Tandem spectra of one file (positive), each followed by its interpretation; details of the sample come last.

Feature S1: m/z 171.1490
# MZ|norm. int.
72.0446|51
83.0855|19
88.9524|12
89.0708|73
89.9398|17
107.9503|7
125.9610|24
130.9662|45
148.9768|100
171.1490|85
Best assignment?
Ion formula probably C9H19N2O+. RT 213 s.

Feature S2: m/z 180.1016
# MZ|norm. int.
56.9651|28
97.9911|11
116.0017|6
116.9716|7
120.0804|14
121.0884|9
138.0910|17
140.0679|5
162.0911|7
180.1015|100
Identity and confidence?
The ion is C10H14NO2+. RT 218 s.

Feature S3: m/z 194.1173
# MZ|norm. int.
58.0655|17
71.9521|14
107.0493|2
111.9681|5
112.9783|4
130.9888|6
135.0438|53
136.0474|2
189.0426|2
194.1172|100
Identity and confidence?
Likely formula C11H16NO2 ([M]+, ion C11H16NO2+). (p = 0.81). RT 223 s.
Possible structures for C11H16NO2 [M]+ (probability): 0.48 (4-carboxyphenyl)methyl-trimethylazanium, C[N+](C)(C)Cc1ccc(C(=O)O)cc1; 0.03 (3-carboxyphenyl)methyl-trimethylazanium, C[N+](C)(C)Cc1cccc(C(=O)O)c1; 0.49 other
Annotated peaks: 58.0655 = C3H8N+; 107.0493 = C7H7O+ loss of C4H9NO; 135.0438 = C8H7O2+ loss of C3H9N; 194.1172 = C11H16NO2+ precursor

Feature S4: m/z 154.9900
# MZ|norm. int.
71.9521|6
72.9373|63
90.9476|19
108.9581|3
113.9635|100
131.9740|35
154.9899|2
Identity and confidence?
Likely inorganic or metal-containing ion. (p = 0.80). RT 229 s.

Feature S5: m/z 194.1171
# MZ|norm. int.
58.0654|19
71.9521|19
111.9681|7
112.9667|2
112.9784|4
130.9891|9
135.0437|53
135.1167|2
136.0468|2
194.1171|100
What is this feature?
Likely formula C11H16NO2 ([M]+, ion C11H16NO2+). (p = 0.81). RT 234 s.
Possible structures for C11H16NO2 [M]+ (probability): 0.48 (4-carboxyphenyl)methyl-trimethylazanium, C[N+](C)(C)Cc1ccc(C(=O)O)cc1; 0.03 (3-carboxyphenyl)methyl-trimethylazanium, C[N+](C)(C)Cc1cccc(C(=O)O)c1; 0.49 other
Annotated peaks: 58.0654 = C3H8N+; 135.0437 = C8H7O2+ loss of C3H9N; 194.1171 = C11H16NO2+ precursor

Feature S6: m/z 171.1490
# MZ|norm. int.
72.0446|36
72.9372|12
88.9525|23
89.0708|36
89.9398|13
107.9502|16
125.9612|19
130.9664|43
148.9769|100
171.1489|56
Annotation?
Ion formula probably C9H19N2O+. Some main peaks are unassigned, so the spectrum may be mixed. RT 237 s.

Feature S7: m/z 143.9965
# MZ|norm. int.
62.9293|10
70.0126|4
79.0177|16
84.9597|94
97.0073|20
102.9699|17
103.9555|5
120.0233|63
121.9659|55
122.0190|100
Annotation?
Likely inorganic or metal-containing ion. This scan alone may not settle the call. (p = 0.78). RT 243 s.

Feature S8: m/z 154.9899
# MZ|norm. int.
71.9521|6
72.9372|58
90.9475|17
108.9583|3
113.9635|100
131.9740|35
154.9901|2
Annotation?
Likely inorganic or metal-containing ion. (p = 0.80). RT 258 s.

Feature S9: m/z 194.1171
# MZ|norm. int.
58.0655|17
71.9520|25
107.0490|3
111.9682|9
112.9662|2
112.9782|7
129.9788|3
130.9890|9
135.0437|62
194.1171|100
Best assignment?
Likely formula C11H16NO2 ([M]+, ion C11H16NO2+). (p = 0.81). RT 258 s.
Possible structures for C11H16NO2 [M]+ (probability): 0.48 (4-carboxyphenyl)methyl-trimethylazanium, C[N+](C)(C)Cc1ccc(C(=O)O)cc1; 0.03 (3-carboxyphenyl)methyl-trimethylazanium, C[N+](C)(C)Cc1cccc(C(=O)O)c1; 0.49 other
Annotated peaks: 58.0655 = C3H8N+; 107.0490 = C7H7O+ loss of C4H9NO; 135.0437 = C8H7O2+ loss of C3H9N; 194.1171 = C11H16NO2+ precursor

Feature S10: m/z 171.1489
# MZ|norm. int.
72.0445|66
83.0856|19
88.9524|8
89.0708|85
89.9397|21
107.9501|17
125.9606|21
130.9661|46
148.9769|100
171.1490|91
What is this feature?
Ion formula probably C9H19N2O+. RT 260 s.

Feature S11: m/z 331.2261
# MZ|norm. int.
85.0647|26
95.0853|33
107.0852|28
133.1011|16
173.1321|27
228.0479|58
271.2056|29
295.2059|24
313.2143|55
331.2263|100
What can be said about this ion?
The ion is C21H31O3+. (p = 1.00). RT 261 s.
Possible structures for C21H30O3 [M+H]+ (probability): 0.10 4beta,5beta-Epoxypregnane-3,20-dione, CC(=O)C1CCC2C3CCC45OC4C(=O)CCC5(C)C3CCC12C; 0.07 CC(=O)C1CCC2C3CC(=O)C4CC(=O)CCC4(C)C3CCC12C; 0.03 CC(=O)C=CC1(C)C(=O)CCC2C1CCC1(C)C(C(C)=O)CCC21; 0.80 other
Annotated peaks: 85.0647 = C5H9O+; 95.0853 = C7H11+; 107.0852 = C8H11+; 133.1011 = C10H13+; 173.1321 = C13H17+; 271.2056 = C19H27O+ loss of C2H4O2; 295.2059 = C21H27O+ loss of 2 H2O; 331.2263 = C21H31O3+ precursor

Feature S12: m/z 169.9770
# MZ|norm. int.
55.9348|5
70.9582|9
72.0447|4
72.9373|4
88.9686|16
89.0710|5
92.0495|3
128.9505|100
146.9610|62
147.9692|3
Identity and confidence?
Likely inorganic or metal-containing ion. (p = 0.80). RT 264 s.

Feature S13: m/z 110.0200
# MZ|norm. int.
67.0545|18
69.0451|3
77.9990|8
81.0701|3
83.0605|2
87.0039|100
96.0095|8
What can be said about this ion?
Reads as magnesium adduct ion (MgC2H4N3O+). This scan alone may not settle the call. (p = 0.90). RT 266 s.

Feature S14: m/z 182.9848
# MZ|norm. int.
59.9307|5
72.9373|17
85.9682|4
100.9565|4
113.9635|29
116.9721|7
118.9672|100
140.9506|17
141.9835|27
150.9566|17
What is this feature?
Likely inorganic or metal-containing ion. (p = 0.80). RT 269 s.

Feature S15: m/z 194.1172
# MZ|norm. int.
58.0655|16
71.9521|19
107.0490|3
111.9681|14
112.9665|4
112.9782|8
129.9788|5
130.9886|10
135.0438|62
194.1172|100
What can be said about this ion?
Likely formula C11H16NO2 ([M]+, ion C11H16NO2+). (p = 0.81). RT 269 s.
Possible structures for C11H16NO2 [M]+ (probability): 0.48 (4-carboxyphenyl)methyl-trimethylazanium, C[N+](C)(C)Cc1ccc(C(=O)O)cc1; 0.03 (3-carboxyphenyl)methyl-trimethylazanium, C[N+](C)(C)Cc1cccc(C(=O)O)c1; 0.49 other
Annotated peaks: 58.0655 = C3H8N+; 107.0490 = C7H7O+ loss of C4H9NO; 135.0438 = C8H7O2+ loss of C3H9N; 194.1172 = C11H16NO2+ precursor

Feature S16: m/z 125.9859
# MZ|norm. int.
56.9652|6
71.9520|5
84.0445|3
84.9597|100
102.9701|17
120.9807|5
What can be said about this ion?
Reads as calcium adduct ion (CaC3H4NO2+). (p = 0.65). RT 273 s.

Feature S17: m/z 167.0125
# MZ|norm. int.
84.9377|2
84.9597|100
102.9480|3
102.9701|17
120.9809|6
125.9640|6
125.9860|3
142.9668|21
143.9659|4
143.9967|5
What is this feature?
Likely inorganic or metal-containing ion. (p = 0.80). RT 278 s.

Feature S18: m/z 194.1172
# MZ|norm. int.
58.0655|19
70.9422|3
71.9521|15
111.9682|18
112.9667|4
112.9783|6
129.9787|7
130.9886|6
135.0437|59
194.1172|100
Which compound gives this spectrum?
Likely formula C11H16NO2 ([M]+, ion C11H16NO2+). (p = 0.80). RT 280 s.
Possible structures for C11H16NO2 [M]+ (probability): 0.48 (4-carboxyphenyl)methyl-trimethylazanium, C[N+](C)(C)Cc1ccc(C(=O)O)cc1; 0.03 (3-carboxyphenyl)methyl-trimethylazanium, C[N+](C)(C)Cc1cccc(C(=O)O)c1; 0.49 other
Annotated peaks: 58.0655 = C3H8N+; 135.0437 = C8H7O2+ loss of C3H9N; 194.1172 = C11H16NO2+ precursor

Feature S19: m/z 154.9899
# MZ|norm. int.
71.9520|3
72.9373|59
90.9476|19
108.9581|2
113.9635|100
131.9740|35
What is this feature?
Likely inorganic or metal-containing ion. (p = 0.80). RT 281 s.

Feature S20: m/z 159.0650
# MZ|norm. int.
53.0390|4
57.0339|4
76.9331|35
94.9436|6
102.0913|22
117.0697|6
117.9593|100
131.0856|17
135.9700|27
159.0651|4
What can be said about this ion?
Likely inorganic or metal-containing ion. This scan alone may not settle the call. (p = 0.78). RT 283 s.

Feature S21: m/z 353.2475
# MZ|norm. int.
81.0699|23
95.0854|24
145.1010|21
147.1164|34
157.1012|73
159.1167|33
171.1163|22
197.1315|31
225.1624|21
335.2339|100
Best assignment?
The ion is C24H33O2+. Likely class: Steroids and steroid derivatives. (p = 0.99). RT 288 s.
Annotated peaks: 81.0699 = C6H9+; 95.0854 = C7H11+; 145.1010 = C11H13+; 147.1164 = C11H15+; 157.1012 = C12H13+; 159.1167 = C12H15+; 171.1163 = C13H15+; 197.1315 = C15H17+; 225.1624 = C17H21+

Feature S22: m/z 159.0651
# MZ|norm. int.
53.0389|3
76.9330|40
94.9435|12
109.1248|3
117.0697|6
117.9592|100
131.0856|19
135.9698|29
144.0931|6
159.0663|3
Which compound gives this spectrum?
Likely inorganic or metal-containing ion. (p = 0.80). RT 295 s.

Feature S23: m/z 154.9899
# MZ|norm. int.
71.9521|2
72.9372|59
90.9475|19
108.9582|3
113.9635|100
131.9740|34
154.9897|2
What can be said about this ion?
Likely inorganic or metal-containing ion. (p = 0.80). RT 298 s.

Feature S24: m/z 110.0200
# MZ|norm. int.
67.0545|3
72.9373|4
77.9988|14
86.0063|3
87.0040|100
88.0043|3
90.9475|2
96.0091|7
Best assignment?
Reads as magnesium adduct ion (MgC2H4N3O+). This scan alone may not settle the call. (p = 0.90). RT 299 s.

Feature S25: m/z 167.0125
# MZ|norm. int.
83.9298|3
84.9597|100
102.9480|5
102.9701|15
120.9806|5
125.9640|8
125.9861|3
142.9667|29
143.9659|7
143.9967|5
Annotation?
Likely inorganic or metal-containing ion. (p = 0.80). RT 300 s.

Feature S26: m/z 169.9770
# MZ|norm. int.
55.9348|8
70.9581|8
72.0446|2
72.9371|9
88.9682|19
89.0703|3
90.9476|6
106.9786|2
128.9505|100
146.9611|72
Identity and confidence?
Likely inorganic or metal-containing ion. (p = 0.80). RT 301 s.

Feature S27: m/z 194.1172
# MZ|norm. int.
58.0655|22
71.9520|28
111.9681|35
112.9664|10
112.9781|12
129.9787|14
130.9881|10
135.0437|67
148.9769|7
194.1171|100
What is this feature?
Likely formula C11H16NO2 ([M]+, ion C11H16NO2+). RT 303 s.

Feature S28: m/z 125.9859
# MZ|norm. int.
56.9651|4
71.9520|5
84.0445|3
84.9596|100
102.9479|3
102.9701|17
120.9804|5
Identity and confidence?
Reads as calcium adduct ion (CaC3H4NO2+). (p = 0.65). RT 305 s.

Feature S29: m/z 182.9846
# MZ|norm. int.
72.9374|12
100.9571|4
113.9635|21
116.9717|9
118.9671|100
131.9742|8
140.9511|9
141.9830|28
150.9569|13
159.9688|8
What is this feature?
Likely inorganic or metal-containing ion. (p = 0.80). RT 318 s.

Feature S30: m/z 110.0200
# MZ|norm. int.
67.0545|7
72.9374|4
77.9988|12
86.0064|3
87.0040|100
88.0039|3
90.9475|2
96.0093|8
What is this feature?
Reads as magnesium adduct ion (MgC2H4N3O+). This scan alone may not settle the call. (p = 0.90). RT 321 s.

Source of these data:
Organism or sample type: Rattus
Mass spectrometer: Q Exactive
Preparation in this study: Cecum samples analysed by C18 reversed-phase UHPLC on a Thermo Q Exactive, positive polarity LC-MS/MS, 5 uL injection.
Material: cecum
Method: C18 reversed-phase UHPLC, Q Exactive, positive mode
Project: SEED - Rat Cecum
Tags: SEED, CMI, rat, cecum
Repository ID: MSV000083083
